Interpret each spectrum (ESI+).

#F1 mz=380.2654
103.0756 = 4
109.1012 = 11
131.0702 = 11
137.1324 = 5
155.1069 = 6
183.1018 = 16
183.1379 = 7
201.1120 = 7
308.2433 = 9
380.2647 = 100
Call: Best ion formula, uncertain: C18H38NO7+. Another ion of the same compound would help confirm this. Retention 2.7 min.
Fragment ions: 103.0756 = C5H11O2+ | 109.1012 = C8H13+ | 131.0702 = C6H11O3+ | 137.1324 = C10H17+ | 155.1069 = C9H15O2+ | 183.1018 = C10H15O3+ | 183.1379 = C11H19O2+ | 201.1120 = C10H17O4+ | 308.2433 = C15H34NO5+ (C3H4O2 lost) | 380.2647 = C18H38NO7+ precursor

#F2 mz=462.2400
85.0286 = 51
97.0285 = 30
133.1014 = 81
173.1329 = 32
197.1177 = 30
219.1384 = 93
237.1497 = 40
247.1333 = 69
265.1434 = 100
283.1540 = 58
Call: Low-mass fragments fit 173.1329 C13H17+, 133.1014 C10H13+, 85.0286 C4H5O2+. Ranked ion formulas (unconfirmed): C27H32N3O4+ (97% of fragment height); C25H37NO5P+ (97% of fragment height). Retention 2.7 min.

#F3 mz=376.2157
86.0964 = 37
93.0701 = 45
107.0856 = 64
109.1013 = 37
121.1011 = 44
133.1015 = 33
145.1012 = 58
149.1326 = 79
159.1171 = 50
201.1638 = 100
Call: Best ion formula, uncertain: C18H34NO5S+. Retention 2.7 min.
Fragment ions: 93.0701 = C7H9+ | 107.0856 = C8H11+ | 109.1013 = C8H13+ | 121.1011 = C9H13+ | 133.1015 = C10H13+ | 145.1012 = C11H13+ | 149.1326 = C11H17+ | 159.1171 = C12H15+ | 201.1638 = C15H21+

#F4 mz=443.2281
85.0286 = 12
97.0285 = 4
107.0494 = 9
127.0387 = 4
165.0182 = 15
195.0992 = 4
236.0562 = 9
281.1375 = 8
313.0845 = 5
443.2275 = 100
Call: Low-mass fragments fit 107.0494 C7H7O+, 85.0286 C4H5O2+. Retention 2.7 min.

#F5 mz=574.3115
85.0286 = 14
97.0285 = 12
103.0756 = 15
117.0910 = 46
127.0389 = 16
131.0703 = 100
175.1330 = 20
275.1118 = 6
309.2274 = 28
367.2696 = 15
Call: Low-mass fragments fit 103.0756 C5H11O2+, 97.0285 C5H5O2+, 85.0286 C4H5O2+. Retention 2.8 min.

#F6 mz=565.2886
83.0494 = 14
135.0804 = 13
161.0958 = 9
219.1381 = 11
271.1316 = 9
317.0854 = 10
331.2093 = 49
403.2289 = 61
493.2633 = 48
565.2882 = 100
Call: Low-mass fragments fit 83.0494 C5H7O+. Retention 2.9 min.

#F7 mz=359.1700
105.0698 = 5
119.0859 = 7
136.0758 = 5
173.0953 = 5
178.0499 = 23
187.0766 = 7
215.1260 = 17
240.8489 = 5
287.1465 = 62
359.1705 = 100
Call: Best ion formula, uncertain: C17H27O8+. Another ion of the same compound would help confirm this. Retention 2.9 min.

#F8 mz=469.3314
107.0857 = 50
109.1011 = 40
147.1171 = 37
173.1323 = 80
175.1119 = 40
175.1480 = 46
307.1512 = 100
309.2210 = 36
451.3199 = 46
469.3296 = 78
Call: Ion formula C30H45O4+; adduct and structure open. Retention 2.9 min.
Fragment ions: 107.0857 = C8H11+ | 109.1011 = C8H13+ | 147.1171 = C11H15+ | 173.1323 = C13H17+ | 175.1119 = C12H15O+ | 175.1480 = C13H19+ | 309.2210 = C22H29O+ | 451.3199 = C30H43O3+ (H2O lost) | 469.3296 = C30H45O4+ precursor

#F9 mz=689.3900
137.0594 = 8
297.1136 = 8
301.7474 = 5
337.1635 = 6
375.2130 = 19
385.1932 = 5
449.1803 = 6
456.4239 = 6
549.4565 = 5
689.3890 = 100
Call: Best ion formula, uncertain: C36H58NaO11+. Another ion of the same compound would help confirm this. Retention 3.0 min.
Fragment ions: 137.0594 = C8H9O2+ | 297.1136 = C18H17O4+ | 689.3890 = C36H58NaO11+ precursor

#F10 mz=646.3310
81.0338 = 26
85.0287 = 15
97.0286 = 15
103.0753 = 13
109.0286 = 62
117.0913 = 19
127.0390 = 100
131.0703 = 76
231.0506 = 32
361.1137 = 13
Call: Low-mass fragments fit 117.0913 C6H13O2+, 109.0286 C6H5O2+, 97.0286 C5H5O2+, 85.0287 C4H5O2+, 81.0338 C5H5O+. Retention 3.0 min.

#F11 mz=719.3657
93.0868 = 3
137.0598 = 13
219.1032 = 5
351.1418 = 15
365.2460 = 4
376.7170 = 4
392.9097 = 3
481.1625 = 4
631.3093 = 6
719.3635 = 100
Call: Best ion formula, uncertain: C36H56NaO13+. This scan alone may not settle the call. Retention 3.0 min.
Fragment ions: 137.0598 = C8H9O2+ | 351.1418 = C16H24NaO7+ | 719.3635 = C36H56NaO13+ precursor
Candidates for C36H56O13 [M+Na]+, with the chance of each: CC1(C)C(=O)C(OC2OC(CO)C(O)C(O)C2O)CC2C1=CCC1C2(C)C(=O)CC2(C)C(C(C)(O)C(=O)CC(O)C(C)(C)O)C(O)CC12C: 0.24 | something else: 0.76

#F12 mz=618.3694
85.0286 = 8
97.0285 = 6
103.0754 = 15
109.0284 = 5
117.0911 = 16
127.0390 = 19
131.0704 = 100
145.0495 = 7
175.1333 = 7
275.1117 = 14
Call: Ranked ion formulas (unconfirmed): C27H56NO14+ (91% of fragment height); C31H56NO9S+ (96% of fragment height). Top candidate: [M+NH4]+ of C27H52O14. Under C27H56NO14+: main product ions: 275.1117 C12H19O7+, 175.1333 C9H19O3+, 145.0495 C6H9O4+, 131.0704 C6H11O3+, 127.0390 C6H7O3+, 117.0911 C6H13O2+, 109.0284 C6H5O2+, 103.0754 C5H11O2+, 97.0285 C5H5O2+, 85.0286 C4H5O2+. Retention 3.1 min.

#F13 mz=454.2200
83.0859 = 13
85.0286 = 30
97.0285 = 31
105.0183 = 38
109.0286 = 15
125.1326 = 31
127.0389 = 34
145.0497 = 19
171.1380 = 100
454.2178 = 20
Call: Low-mass fragments fit 125.1326 C9H17+, 109.0286 C6H5O2+, 105.0183 C3H5O4+, 97.0285 C5H5O2+, 85.0286 C4H5O2+, 83.0859 C6H11+. Ranked ion formulas (unconfirmed): C19H37NO9P+ (100% of fragment height); C21H32N3O8+ (100% of fragment height). Retention 3.1 min.

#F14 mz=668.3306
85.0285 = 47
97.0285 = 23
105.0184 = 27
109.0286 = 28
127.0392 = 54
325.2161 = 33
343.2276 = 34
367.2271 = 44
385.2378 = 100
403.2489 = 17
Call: Best ion formula, uncertain: C33H50NO13+. Retention 3.1 min.
Fragment ions: 85.0285 = C4H5O2+ | 97.0285 = C5H5O2+ | 105.0184 = C3H5O4+ | 109.0286 = C6H5O2+ | 127.0392 = C6H7O3+ | 325.2161 = C22H29O2+ | 343.2276 = C22H31O3+ | 367.2271 = C24H31O3+ | 385.2378 = C24H33O4+ | 403.2489 = C24H35O5+

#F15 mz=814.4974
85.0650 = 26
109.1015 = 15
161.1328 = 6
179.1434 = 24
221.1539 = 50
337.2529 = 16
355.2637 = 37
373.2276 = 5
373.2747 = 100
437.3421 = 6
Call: Likely formula C42H68O14 ([M+NH4]+, ion C42H72NO14+). This scan alone may not settle the call. Retention 3.2 min.
Fragment ions: 85.0650 = C5H9O+ | 109.1015 = C8H13+ | 161.1328 = C12H17+ | 179.1434 = C12H19O+ | 221.1539 = C14H21O2+ | 337.2529 = C24H33O+ | 355.2637 = C24H35O2+ | 373.2747 = C24H37O3+ | 437.3421 = C30H45O2+

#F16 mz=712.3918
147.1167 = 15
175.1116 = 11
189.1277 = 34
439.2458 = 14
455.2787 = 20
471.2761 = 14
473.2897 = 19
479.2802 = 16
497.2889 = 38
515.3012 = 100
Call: Likely formula C36H54O13 ([M+NH4]+, ion C36H58NO13+). Retention 3.2 min.
Fragment ions: 147.1167 = C11H15+ | 175.1116 = C12H15O+ | 189.1277 = C13H17O+ | 455.2787 = C28H39O5+ | 471.2761 = C28H39O6+ | 473.2897 = C28H41O6+ | 515.3012 = C30H43O7+

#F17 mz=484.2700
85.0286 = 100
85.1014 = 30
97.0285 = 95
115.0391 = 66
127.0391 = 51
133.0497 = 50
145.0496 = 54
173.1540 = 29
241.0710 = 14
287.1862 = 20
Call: Ranked ion formulas (unconfirmed): C28H38NO6+ (96% of fragment height). Under C28H38NO6+: fragment formulas: 287.1862 C15H27O5+, 241.0710 C11H13O6+, 173.1540 C10H21O2+, 145.0496 C6H9O4+, 133.0497 C5H9O4+, 127.0391 C6H7O3+, 115.0391 C5H7O3+, 97.0285 C5H5O2+, 85.1014 C6H13+, 85.0286 C4H5O2+. Retention 3.3 min.

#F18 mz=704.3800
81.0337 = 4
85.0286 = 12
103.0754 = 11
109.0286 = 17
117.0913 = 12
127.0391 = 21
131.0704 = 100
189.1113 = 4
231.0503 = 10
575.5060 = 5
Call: Low-mass fragments fit 131.0704 C6H11O3+, 127.0391 C6H7O3+, 117.0913 C6H13O2+, 109.0286 C6H5O2+, 103.0754 C5H11O2+, 85.0286 C4H5O2+. Ranked ion formulas (unconfirmed): C41H54NO9+ (89% of fragment height). Retention 3.3 min.

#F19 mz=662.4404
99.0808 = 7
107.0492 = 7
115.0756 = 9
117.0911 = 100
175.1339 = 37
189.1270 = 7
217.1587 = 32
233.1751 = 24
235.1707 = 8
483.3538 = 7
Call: Low-mass fragments fit 117.0911 C6H13O2+, 115.0756 C6H11O2+, 107.0492 C7H7O+, 99.0808 C6H11O+. Retention 3.3 min.

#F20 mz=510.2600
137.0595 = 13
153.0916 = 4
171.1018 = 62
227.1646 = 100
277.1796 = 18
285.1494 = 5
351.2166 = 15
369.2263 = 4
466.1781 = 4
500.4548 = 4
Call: Low-mass fragments fit 171.1018 C9H15O3+. Ranked ion formulas (unconfirmed): C28H36N3O6+ (84% of fragment height). Retention 3.3 min.

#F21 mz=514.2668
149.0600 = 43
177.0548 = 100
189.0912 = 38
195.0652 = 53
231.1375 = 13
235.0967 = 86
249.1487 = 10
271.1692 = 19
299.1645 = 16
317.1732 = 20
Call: Unassigned. Retention 3.4 min.

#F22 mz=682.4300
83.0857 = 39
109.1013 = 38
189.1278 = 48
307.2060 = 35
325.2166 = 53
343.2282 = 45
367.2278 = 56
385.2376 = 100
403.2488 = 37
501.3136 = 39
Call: Low-mass fragments fit 109.1013 C8H13+, 83.0857 C6H11+. Ranked ion formulas (unconfirmed): C38H61NNaO8+ (95% of fragment height). Retention 3.4 min.

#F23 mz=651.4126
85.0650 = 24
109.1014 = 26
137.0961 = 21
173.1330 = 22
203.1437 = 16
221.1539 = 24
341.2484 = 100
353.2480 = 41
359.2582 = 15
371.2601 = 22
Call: Likely formula C36H58O10 ([M+H]+, ion C36H59O10+). Retention 3.4 min.
Fragment ions: 85.0650 = C5H9O+ | 109.1014 = C8H13+ | 137.0961 = C9H13O+ | 173.1330 = C13H17+ | 203.1437 = C14H19O+ | 221.1539 = C14H21O2+ | 341.2484 = C23H33O2+ | 353.2480 = C24H33O2+ | 359.2582 = C23H35O3+ | 371.2601 = C24H35O3+

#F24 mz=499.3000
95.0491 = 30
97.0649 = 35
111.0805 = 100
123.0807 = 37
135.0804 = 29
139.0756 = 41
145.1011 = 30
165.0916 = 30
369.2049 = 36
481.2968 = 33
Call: Low-mass fragments fit 145.1011 C11H13+, 123.0807 C8H11O+, 111.0805 C7H11O+, 97.0649 C6H9O+. Retention 3.4 min.

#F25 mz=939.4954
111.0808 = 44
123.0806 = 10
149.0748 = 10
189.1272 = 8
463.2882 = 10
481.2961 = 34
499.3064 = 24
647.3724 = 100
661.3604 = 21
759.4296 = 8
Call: Low-mass fragments fit 123.0806 C8H11O+, 111.0808 C7H11O+. Retention 3.4 min.

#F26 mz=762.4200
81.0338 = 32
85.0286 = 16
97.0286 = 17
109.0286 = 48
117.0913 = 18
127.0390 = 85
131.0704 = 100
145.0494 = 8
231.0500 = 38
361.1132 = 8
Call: Low-mass fragments fit 131.0704 C6H11O3+, 117.0913 C6H13O2+, 109.0286 C6H5O2+, 97.0286 C5H5O2+, 85.0286 C4H5O2+, 81.0338 C5H5O+. Retention 3.5 min.

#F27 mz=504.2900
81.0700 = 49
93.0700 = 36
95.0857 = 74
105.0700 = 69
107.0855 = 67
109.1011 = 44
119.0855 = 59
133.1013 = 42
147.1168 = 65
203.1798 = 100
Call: Low-mass fragments fit 147.1168 C11H15+, 133.1013 C10H13+, 119.0855 C9H11+, 109.1011 C8H13+, 107.0855 C8H11+, 105.0700 C8H9+, 95.0857 C7H11+, 93.0700 C7H9+, 81.0700 C6H9+. Ranked ion formulas (unconfirmed): C27H42N3O4S+ (100% of fragment height). Retention 3.6 min.

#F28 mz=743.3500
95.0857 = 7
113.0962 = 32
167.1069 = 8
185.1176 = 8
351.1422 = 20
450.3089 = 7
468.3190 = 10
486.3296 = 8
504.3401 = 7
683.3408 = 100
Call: Low-mass fragments fit 113.0962 C7H13O+, 95.0857 C7H11+. Retention 3.6 min.

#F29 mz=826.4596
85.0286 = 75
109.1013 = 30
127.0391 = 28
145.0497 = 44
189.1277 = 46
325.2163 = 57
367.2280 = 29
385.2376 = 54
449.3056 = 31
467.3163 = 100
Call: Likely formula C42H64O15 ([M+NH4]+, ion C42H68NO15+). Likely class: Steroids and steroid derivatives. Retention 3.7 min.
Fragment ions: 85.0286 = C4H5O2+ | 109.1013 = C8H13+ | 127.0391 = C6H7O3+ | 145.0497 = C6H9O4+ | 189.1277 = C13H17O+ | 325.2163 = C22H29O2+ | 367.2280 = C24H31O3+ | 385.2376 = C24H33O4+ | 449.3056 = C30H41O3+ | 467.3163 = C30H43O4+

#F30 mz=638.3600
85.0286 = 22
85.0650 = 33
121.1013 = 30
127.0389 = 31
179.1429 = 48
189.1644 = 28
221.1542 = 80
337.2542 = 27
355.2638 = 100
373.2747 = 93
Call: Low-mass fragments fit 121.1013 C9H13+, 85.0650 C5H9O+, 85.0286 C4H5O2+. Retention 3.9 min.

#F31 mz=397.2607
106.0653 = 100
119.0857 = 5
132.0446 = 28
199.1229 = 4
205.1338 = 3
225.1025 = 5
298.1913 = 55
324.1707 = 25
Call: Tentatively CCCCNC(=O)Nc1ccc(Cc2ccc(NC(=O)NCCCC)cc2)cc1 (C23H32N4O2, [M+H]+). Likely class: Benzene and substituted derivatives. Retention 4.8 min.
Fragment ions: 106.0653 = C7H8N+ | 119.0857 = C9H11+ | 132.0446 = C8H6NO+ | 225.1025 = C14H13N2O+ | 298.1913 = C18H24N3O+ (C5H9NO lost) | 324.1707 = C19H22N3O2+ (C4H11N lost)
Candidates for C23H32N4O2 [M+H]+, with the chance of each: CCCCNC(=O)Nc1ccc(Cc2ccc(NC(=O)NCCCC)cc2)cc1: 0.52 | CC(C)CNC(=O)Nc1ccc(Cc2ccc(NC(=O)NCC(C)C)cc2)cc1: 0.13 | something else: 0.35

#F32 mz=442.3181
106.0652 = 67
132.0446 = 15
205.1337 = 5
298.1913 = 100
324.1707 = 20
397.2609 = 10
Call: Neutral losses: C2H7N to 397.2609. Low-mass fragments fit 106.0652 C7H8N+. Retention 4.8 min.

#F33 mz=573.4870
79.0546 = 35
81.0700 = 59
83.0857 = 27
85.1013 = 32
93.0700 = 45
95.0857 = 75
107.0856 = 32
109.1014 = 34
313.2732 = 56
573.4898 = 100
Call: Best ion formula, uncertain: C37H65O4+. Retention 5.1 min.
Fragment ions: 79.0546 = C6H7+ | 81.0700 = C6H9+ | 83.0857 = C6H11+ | 85.1013 = C6H13+ | 93.0700 = C7H9+ | 95.0857 = C7H11+ | 107.0856 = C8H11+ | 109.1014 = C8H13+ | 313.2732 = C19H37O3+ | 573.4898 = C37H65O4+ precursor

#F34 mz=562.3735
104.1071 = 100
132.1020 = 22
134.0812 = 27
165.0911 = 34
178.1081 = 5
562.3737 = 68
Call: Likely LDGCC 22:6, CCC=CCC=CCC=CCC=CCC=CCC=CCCC(=O)OCC(O)COC(OCC[N+](C)(C)C)C(=O)[O-] or a close isomer (C32H51NO7, [M+H]+). Retention 5.1 min.
Fragment ions: 104.1071 = C5H14NO+ | 132.1020 = C6H14NO2+ | 134.0812 = C5H12NO3+ | 165.0911 = C10H13O2+ | 178.1081 = C7H16NO4+ | 562.3737 = C32H52NO7+ precursor
Candidates for C32H51NO7 [M+H]+, with the chance of each: LDGCC 22:6, CCC=CCC=CCC=CCC=CCC=CCC=CCCC(=O)OCC(O)COC(OCC[N+](C)(C)C)C(=O)[O-]: 0.75 | something else: 0.25

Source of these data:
Source: Cucumis melo
MS platform: Q Exactive
Treatment: Pseudomonas 1606 and 3610 together
Material: root
Project: bacterized plants
Accession: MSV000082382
